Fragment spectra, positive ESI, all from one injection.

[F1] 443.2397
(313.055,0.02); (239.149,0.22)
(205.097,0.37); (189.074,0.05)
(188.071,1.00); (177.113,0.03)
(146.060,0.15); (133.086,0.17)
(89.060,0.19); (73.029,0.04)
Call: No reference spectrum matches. No formula scored well. Fragments with one fitting formula: 89.060 C4H9O2+. Retention 0.8 min.

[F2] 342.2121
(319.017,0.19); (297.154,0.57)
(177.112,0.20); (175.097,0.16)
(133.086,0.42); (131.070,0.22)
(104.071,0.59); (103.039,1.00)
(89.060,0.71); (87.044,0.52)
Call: Tentative composition C14H32NO8+. A better scan would help confirm this. Retention 0.8 min.
Fragment ions: 87.044 C4H7O2+ | 89.060 C4H9O2+ | 103.039 C4H7O3+ | 131.070 C6H11O3+ | 175.097 C8H15O4+ (C6H17NO4 lost) | 177.112 C8H17O4+ (C6H15NO4 lost) | 297.154 C12H25O8+ (C2H7N lost)

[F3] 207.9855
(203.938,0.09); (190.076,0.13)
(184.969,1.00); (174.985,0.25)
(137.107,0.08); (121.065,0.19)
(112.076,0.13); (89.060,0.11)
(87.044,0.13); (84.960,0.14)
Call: Reads as calcium adduct ion (CaC6H6N3OS+). Retention 0.8 min.

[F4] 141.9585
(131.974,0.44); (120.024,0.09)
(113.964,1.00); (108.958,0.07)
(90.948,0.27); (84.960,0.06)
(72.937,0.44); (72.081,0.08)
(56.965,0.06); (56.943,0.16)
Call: Reads as inorganic or metal-containing ion. Retention 0.8 min.

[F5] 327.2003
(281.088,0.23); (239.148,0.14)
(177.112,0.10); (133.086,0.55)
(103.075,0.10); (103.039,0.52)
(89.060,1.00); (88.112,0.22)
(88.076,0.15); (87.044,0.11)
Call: Tentatively heptaethylene glycol, OCCOCCOCCOCCOCCOCCOCCO (C14H30O8, [M+H]+). Class: Organooxygen compounds. Retention 0.8 min.
Structure candidates for C14H30O8 [M+H]+, most likely first: heptaethylene glycol, OCCOCCOCCOCCOCCOCCOCCO 0.56 | something else 0.44
Fragment ions: 87.044 C4H7O2+ | 89.060 C4H9O2+ | 103.039 C4H7O3+ | 103.075 C5H11O2+ | 177.112 C8H17O4+ (C6H14O4 lost) | 239.148 C10H23O6+ (C4H8O2 lost)

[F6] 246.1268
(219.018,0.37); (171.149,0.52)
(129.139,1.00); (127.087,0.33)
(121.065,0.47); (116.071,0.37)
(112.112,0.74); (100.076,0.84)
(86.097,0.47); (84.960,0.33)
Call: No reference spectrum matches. Tentative formulas, best first: C10H20N3O2S+ (70% of fragment height). Fragments with one fitting formula: 171.149 C9H19N2O+, 129.139 C7H17N2+, 127.087 C6H11N2O+, 116.071 C5H10NO2+, 112.112 C7H14N+, 100.076 C5H10NO+, 86.097 C5H12N+. Retention 0.8 min.

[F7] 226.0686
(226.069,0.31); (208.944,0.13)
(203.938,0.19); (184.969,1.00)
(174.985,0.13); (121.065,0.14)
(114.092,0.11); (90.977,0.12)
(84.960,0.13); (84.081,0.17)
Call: Ion formula C8H13NNaO5+; adduct and structure open. This ion alone may not settle the call. Some main peaks are unassigned, so the spectrum may be mixed. Retention 0.9 min.

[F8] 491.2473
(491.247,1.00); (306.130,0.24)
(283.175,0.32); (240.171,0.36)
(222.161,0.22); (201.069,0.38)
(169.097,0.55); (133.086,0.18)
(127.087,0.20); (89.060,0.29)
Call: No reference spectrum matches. No formula scored well. Fragments with one fitting formula: 169.097 C8H13N2O2+, 127.087 C6H11N2O+, 89.060 C4H9O2+. Retention 0.9 min.

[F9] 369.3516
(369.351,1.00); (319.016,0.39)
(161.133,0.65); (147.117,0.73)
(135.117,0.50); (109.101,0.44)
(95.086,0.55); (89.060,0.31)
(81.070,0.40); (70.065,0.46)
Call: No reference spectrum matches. No formula scored well. Fragments with one fitting formula: 161.133 C12H17+, 147.117 C11H15+, 135.117 C10H15+, 109.101 C8H13+, 95.086 C7H11+, 89.060 C4H9O2+, 81.070 C6H9+, 70.065 C4H8N+. Retention 0.9 min.

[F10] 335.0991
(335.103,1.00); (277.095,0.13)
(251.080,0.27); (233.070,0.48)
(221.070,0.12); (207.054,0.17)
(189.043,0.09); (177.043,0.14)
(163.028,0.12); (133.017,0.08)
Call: Reads as metal adduct ion. Retention 0.9 min.

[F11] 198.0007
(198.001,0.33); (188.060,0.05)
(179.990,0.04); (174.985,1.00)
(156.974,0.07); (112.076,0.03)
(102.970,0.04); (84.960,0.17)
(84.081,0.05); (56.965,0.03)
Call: Reads as calcium adduct ion (CaC5H8N3OS+). Retention 0.9 min.

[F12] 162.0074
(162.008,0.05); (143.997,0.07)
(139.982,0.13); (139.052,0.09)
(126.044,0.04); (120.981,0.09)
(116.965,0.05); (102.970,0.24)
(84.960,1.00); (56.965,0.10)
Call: Reads as metal adduct ion. Retention 0.9 min.

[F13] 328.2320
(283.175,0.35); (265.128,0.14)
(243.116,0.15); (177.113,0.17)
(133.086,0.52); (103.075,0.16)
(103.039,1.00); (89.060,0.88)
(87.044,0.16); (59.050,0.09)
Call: Likely formula C14H30O7 ([M+NH4]+, ion C14H34NO7+). Class: Organooxygen compounds. Retention 0.9 min.
Structure candidates for C14H30O7 [M+NH4]+, most likely first: CCOCCOCCOCCOCCOCCOCCO 0.38 | CCC(O)COCCOCCOCCOCCOCCO 0.04 | something else 0.58
Fragment ions: 59.050 C3H7O+ | 87.044 C4H7O2+ | 89.060 C4H9O2+ | 103.039 C4H7O3+ | 103.075 C5H11O2+ | 177.113 C8H17O4+ (C6H17NO3 lost) | 283.175 C12H27O7+ (C2H7N lost)

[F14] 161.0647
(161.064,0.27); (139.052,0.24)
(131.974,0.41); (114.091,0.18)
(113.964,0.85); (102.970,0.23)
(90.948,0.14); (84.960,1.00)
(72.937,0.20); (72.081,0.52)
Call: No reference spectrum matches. No formula scored well. Retention 0.9 min.

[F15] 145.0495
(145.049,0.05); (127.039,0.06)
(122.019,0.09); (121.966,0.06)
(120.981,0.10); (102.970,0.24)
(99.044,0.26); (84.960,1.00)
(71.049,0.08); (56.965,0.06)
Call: Tentative composition C6H9O4+. Some main peaks are unassigned, so the spectrum may be mixed. Retention 0.9 min.

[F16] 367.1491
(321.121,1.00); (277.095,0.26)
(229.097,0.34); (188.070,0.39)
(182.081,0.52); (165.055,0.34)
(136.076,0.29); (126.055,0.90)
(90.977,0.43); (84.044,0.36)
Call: Tentative composition C17H23N2O7+. Retention 0.9 min.
Fragment ions: 84.044 C4H6NO+ | 126.055 C6H8NO2+ | 136.076 C8H10NO+ | 165.055 C9H9O3+ | 182.081 C9H12NO3+ (C8H11NO4 lost) | 188.070 C11H10NO2+ (C6H13NO5 lost) | 229.097 C13H13N2O2+ (C4H10O5 lost) | 277.095 C14H15NO5+• | 321.121 C16H19NO6+•

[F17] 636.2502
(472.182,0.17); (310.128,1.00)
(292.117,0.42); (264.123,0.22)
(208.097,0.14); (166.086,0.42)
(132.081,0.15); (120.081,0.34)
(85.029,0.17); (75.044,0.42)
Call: Likely formula C27H41NO16 ([M+H]+, ion C27H42NO16+). Class: Organooxygen compounds. Retention 0.9 min.
Fragment ions: 75.044 C3H7O2+ | 85.029 C4H5O2+ | 120.081 C8H10N+ | 132.081 C9H10N+ | 166.086 C9H12NO2+ | 208.097 C11H14NO3+ | 264.123 C14H18NO4+ | 292.117 C15H18NO5+ | 310.128 C15H20NO6+ | 472.182 C21H30NO11+ (C6H12O5 lost)

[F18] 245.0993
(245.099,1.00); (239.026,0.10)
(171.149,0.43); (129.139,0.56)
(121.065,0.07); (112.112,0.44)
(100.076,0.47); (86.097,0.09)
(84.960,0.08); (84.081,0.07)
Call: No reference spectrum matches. No formula scored well. Fragments with one fitting formula: 121.065 C8H9O+, 100.076 C5H10NO+, 86.097 C5H12N+, 84.081 C5H10N+. Retention 0.9 min.

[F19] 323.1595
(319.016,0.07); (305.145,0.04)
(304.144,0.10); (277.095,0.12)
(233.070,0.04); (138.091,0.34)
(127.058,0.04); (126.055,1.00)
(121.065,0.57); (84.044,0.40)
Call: Likely formula C16H22N2O5 ([M+H]+, ion C16H23N2O5+). A better scan would help confirm this. Retention 0.9 min.
Fragment ions: 84.044 C4H6NO+ | 121.065 C8H9O+ | 126.055 C6H8NO2+ (C10H15NO3 lost) | 138.091 C8H12NO+ (C8H11NO4 lost) | 277.095 C14H15NO5+•

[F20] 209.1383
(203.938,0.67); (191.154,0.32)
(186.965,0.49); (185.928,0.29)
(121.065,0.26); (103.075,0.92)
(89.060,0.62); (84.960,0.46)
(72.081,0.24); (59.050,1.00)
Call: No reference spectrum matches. No formula scored well. Fragments with one fitting formula: 103.075 C5H11O2+, 89.060 C4H9O2+, 72.081 C4H10N+, 59.050 C3H7O+. Retention 1.0 min.

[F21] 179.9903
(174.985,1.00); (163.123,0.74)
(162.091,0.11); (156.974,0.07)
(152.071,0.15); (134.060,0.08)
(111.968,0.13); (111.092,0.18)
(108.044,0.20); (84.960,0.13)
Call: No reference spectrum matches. No formula scored well. Retention 1.0 min.

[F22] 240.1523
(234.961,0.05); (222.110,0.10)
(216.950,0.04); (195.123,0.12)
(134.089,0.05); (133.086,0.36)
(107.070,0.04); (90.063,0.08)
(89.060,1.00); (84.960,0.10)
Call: Likely pentaethylene glycol, OCCOCCOCCOCCOCCO (C10H22O6, [M+H]+). What was isolated is the M+1 isotope of that ion. Retention 1.0 min.

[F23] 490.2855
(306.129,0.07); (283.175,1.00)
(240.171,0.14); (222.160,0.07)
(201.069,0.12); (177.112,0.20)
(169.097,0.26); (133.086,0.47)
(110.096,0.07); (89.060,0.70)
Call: Tentative composition C20H44NO12+. This spectrum alone may not be enough to confirm it. Retention 1.0 min.
Fragment ions: 89.060 C4H9O2+ | 177.112 C8H17O4+ | 201.069 C16H9+ | 283.175 C12H27O7+

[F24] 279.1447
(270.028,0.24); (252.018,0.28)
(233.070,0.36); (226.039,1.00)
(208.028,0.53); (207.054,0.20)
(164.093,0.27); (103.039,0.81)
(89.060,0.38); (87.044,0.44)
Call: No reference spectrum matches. No formula scored well. Fragments with one fitting formula: 103.039 C4H7O3+, 89.060 C4H9O2+, 87.044 C4H7O2+. Retention 1.0 min.

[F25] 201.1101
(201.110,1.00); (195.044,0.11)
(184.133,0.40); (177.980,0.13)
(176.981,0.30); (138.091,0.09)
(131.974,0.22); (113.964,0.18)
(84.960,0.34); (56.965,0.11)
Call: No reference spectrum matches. No formula scored well. Retention 1.0 min.

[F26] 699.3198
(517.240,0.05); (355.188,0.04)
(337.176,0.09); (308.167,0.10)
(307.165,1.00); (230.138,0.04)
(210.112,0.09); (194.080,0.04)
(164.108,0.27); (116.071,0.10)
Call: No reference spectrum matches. No formula scored well. Fragments with one fitting formula: 164.108 C10H14NO+, 116.071 C5H10NO2+. Retention 1.0 min.

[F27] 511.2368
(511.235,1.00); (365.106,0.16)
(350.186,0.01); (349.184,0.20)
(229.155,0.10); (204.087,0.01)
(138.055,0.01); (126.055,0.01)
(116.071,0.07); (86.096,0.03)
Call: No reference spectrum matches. No formula scored well. Mass differences fit C6H10O5 to 349.184. Fragments with one fitting formula: 138.055 C7H8NO2+, 116.071 C5H10NO2+, 86.096 C5H12N+. Retention 1.0 min.

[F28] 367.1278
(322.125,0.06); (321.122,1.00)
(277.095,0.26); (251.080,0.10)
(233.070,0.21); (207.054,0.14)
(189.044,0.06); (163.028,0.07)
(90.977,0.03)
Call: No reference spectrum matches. Tentative formulas, best first: C12H23N4O7S+ (77% of fragment height); C16H25NaO6P+ (75% of fragment height). Mass differences fit CH2O2 to 321.122. Retention 1.0 min.

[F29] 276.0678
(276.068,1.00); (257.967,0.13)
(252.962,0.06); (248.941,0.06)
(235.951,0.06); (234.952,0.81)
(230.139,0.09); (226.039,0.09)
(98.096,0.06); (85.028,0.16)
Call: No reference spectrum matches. No formula scored well. Fragments with one fitting formula: 85.028 C4H5O2+. Retention 1.0 min.

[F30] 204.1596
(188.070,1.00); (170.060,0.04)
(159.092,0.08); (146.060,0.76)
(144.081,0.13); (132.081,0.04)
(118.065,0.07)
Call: Tentative composition C10H22NO3+. A better scan would help confirm this. Some main peaks are unassigned, so the spectrum may be mixed. Retention 1.0 min.

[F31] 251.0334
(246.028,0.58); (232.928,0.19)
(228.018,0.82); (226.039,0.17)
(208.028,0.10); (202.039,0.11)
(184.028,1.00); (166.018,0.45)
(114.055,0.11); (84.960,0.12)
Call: Reads as metal adduct ion. Retention 1.1 min.

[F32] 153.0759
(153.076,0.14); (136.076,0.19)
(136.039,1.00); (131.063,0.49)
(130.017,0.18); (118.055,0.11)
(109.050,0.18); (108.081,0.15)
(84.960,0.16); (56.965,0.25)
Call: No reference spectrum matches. No formula scored well. Fragments with one fitting formula: 109.050 C3H9O4+. Retention 1.1 min.

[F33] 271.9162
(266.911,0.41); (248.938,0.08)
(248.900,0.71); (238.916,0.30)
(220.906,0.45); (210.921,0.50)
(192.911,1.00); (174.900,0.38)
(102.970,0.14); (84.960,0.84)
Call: Reads as inorganic or metal-containing ion. Retention 1.1 min.

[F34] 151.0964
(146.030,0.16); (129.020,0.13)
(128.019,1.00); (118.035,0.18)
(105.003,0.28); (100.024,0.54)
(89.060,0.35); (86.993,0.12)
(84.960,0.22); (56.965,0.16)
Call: Ion formula C6H15O4+; adduct and structure open. Some main peaks are unassigned, so the spectrum may be mixed. Retention 1.1 min.

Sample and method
Sample origin: Homo sapiens
MS platform: Q Exactive
Study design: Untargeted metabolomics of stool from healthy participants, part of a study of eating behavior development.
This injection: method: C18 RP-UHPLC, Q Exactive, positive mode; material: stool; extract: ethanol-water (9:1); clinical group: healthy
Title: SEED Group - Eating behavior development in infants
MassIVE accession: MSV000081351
